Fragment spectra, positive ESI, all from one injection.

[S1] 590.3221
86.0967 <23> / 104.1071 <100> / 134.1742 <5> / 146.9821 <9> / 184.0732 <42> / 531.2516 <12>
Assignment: A weak lead: LPC 22:6, C30H50NO7P, [M+Na]+. RT 6.6 min.
Annotated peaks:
m/z 86.0967 C5H12N+
m/z 104.1071 C5H14NO+
m/z 146.9821 C2H5NaO4P+

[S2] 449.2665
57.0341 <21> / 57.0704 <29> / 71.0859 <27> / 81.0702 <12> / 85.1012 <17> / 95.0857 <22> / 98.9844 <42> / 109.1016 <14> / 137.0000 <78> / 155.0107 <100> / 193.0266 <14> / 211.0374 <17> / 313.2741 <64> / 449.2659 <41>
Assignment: Tentative composition C22H42O7P+. This ion alone may not settle the call. RT 6.4 min.
Annotated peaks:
m/z 57.0341 C3H5O+
m/z 57.0704 C4H9+
m/z 71.0859 C5H11+
m/z 81.0702 C6H9+
m/z 85.1012 C6H13+
m/z 95.0857 C7H11+
m/z 98.9844 H4O4P+
m/z 109.1016 C8H13+
m/z 137.0000 C3H6O4P+
m/z 155.0107 C3H8O5P+
m/z 193.0266 C6H10O5P+
m/z 211.0374 C6H12O6P+
m/z 313.2741 C19H37O3+
m/z 449.2659 C22H42O7P+ precursor

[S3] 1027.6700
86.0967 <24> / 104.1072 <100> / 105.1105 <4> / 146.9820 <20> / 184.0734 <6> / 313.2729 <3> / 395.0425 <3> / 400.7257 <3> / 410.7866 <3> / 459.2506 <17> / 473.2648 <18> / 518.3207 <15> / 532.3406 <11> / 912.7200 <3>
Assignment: Small ions: 104.1072 C5H14NO+, 86.0967 C5H12N+. Commonly read as 104.1072 (choline), though other structures fit. RT 6.5 min.

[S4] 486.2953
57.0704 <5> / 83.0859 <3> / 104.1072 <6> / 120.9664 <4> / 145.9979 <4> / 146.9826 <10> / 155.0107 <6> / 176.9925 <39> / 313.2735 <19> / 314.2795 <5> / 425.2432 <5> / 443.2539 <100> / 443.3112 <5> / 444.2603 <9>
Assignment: Likely the lipid LPE O-18:2 (C23H46NO6P, [M+Na]+). RT 6.5 min.
Annotated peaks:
m/z 57.0704 C4H9+
m/z 104.1072 C5H14NO+
m/z 145.9979 C2H6NNaO3P+
m/z 146.9826 C2H5NaO4P+
m/z 176.9925 C3H7NaO5P+
m/z 313.2735 C19H37O3+
m/z 425.2432 C21H39NaO5P+
m/z 443.2539 C21H41NaO6P+

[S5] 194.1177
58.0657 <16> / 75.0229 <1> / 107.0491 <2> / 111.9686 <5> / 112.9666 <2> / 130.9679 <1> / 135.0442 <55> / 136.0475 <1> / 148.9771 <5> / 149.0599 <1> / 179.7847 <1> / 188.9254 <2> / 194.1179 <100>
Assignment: Tentatively (4-carboxyphenyl)methyl-trimethylazanium, C[N+](C)(C)Cc1ccc(C(=O)O)cc1 (C11H16NO2, [M]+). RT 6.6 min.
Ranked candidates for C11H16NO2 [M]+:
(4-carboxyphenyl)methyl-trimethylazanium, C[N+](C)(C)Cc1ccc(C(=O)O)cc1 (0.57)
(3-carboxyphenyl)methyl-trimethylazanium, C[N+](C)(C)Cc1cccc(C(=O)O)c1 (0.06)
none of these (0.37)
Annotated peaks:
m/z 58.0657 C3H8N+
m/z 135.0442 C8H7O2+
m/z 194.1179 C11H16NO2+ precursor

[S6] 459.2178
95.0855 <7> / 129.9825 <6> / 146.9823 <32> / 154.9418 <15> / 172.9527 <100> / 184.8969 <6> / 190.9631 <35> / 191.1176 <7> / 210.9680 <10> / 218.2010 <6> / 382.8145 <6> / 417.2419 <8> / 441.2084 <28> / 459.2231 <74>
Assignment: Neutral losses: H2O to 441.2084. Small ions: 95.0855 C7H11+. RT 6.5 min.

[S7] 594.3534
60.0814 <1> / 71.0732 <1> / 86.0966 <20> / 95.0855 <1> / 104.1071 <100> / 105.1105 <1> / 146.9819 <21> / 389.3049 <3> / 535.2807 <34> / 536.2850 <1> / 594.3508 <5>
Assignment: A weak lead: LPC 22:4, C30H54NO7P, [M+Na]+. RT 6.4 min.
Annotated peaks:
m/z 86.0966 C5H12N+
m/z 104.1071 C5H14NO+
m/z 146.9819 C2H5NaO4P+
m/z 535.2807 C27H45NaO7P+
m/z 594.3508 C30H54NNaO7P+ precursor

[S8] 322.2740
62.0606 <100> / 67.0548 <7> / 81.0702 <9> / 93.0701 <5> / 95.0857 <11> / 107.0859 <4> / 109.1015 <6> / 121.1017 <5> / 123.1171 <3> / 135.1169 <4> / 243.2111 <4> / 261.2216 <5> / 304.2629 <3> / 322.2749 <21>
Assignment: A weak lead: NAE 18:3, C20H35NO2, [M+H]+. RT 6.5 min.
Annotated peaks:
m/z 62.0606 C2H8NO+
m/z 67.0548 C5H7+
m/z 81.0702 C6H9+
m/z 93.0701 C7H9+
m/z 95.0857 C7H11+
m/z 109.1015 C8H13+
m/z 121.1017 C9H13+
m/z 243.2111 C18H27+
m/z 261.2216 C18H29O+
m/z 322.2749 C20H36NO2+ precursor

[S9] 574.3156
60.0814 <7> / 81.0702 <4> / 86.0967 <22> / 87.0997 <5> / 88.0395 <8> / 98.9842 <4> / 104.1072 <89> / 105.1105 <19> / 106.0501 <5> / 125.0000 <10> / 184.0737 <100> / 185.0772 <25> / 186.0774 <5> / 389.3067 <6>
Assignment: Likely the lipid LPS 22:4 (C28H48NO9P, [M+H]+). RT 6.4 min.
Annotated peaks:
m/z 60.0814 C3H10N+
m/z 86.0967 C5H12N+
m/z 88.0395 C3H6NO2+
m/z 98.9842 H4O4P+
m/z 104.1072 C5H14NO+
m/z 106.0501 C3H8NO3+
m/z 125.0000 C2H6O4P+
m/z 184.0737 C5H15NO4P+
m/z 389.3067 C25H41O3+

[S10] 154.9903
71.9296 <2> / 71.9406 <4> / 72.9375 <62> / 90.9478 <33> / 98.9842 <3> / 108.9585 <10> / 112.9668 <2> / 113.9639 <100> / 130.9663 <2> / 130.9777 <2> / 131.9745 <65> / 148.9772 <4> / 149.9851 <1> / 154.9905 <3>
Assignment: Reads as inorganic or metal-containing ion. RT 6.5 min.

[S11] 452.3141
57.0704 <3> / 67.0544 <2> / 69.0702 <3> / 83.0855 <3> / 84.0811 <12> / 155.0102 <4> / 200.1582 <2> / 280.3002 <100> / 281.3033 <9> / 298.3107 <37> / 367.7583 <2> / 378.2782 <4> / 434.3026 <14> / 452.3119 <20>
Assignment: A weak lead: LPE O-17:1, C22H46NO6P, [M+H]+. RT 6.6 min.
Annotated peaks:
m/z 84.0811 C5H10N+
m/z 280.3002 C19H38N+
m/z 298.3107 C19H40NO+
m/z 378.2782 C19H41NO4P+
m/z 434.3026 C22H45NO5P+
m/z 452.3119 C22H47NO6P+ precursor

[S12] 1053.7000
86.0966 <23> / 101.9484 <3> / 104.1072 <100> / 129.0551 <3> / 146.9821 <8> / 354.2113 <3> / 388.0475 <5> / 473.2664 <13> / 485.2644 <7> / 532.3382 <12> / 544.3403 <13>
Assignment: Small ions: 104.1072 C5H14NO+, 86.0966 C5H12N+. Commonly read as 104.1072 (choline), 86.0966 (leucine or isoleucine immonium), though other structures fit. RT 6.5 min.

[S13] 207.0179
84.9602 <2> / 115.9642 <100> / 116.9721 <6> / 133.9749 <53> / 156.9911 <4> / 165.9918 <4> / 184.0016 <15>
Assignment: Reads as inorganic or metal-containing ion. This scan alone may not settle the call. RT 6.6 min.

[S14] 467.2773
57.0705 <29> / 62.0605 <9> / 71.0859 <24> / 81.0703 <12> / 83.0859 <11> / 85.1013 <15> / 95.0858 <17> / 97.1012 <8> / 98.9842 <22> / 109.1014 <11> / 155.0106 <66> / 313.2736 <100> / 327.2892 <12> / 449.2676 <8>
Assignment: Tentative composition C22H44O8P+. Likely class: Glycerophospholipids. RT 6.5 min.
Annotated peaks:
m/z 57.0705 C4H9+
m/z 71.0859 C5H11+
m/z 81.0703 C6H9+
m/z 83.0859 C6H11+
m/z 85.1013 C6H13+
m/z 95.0858 C7H11+
m/z 97.1012 C7H13+
m/z 98.9842 H4O4P+
m/z 109.1014 C8H13+
m/z 155.0106 C3H8O5P+
m/z 313.2736 C19H37O3+
m/z 327.2892 C20H39O3+
m/z 449.2676 C22H42O7P+

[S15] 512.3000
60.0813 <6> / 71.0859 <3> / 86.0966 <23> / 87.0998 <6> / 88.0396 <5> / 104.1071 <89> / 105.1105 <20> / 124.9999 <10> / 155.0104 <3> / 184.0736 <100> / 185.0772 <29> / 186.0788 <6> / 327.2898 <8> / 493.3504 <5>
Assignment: A weak lead: LPS 17:0, C23H46NO9P, [M+H]+. RT 6.5 min.
Annotated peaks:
m/z 60.0813 C3H10N+
m/z 86.0966 C5H12N+
m/z 88.0396 C3H6NO2+
m/z 104.1071 C5H14NO+
m/z 124.9999 C2H6O4P+
m/z 184.0736 C5H15NO4P+
m/z 327.2898 C20H39O3+

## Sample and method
Sample origin: Mus musculus
Acquired on: Q Exactive
Preparation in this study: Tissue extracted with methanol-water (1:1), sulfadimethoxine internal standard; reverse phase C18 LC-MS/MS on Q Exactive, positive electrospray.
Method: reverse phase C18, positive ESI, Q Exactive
Material: jejunum
Extract: methanol-water (1:1)
Study: ABX 3D Mouse Plates 1-16
Repository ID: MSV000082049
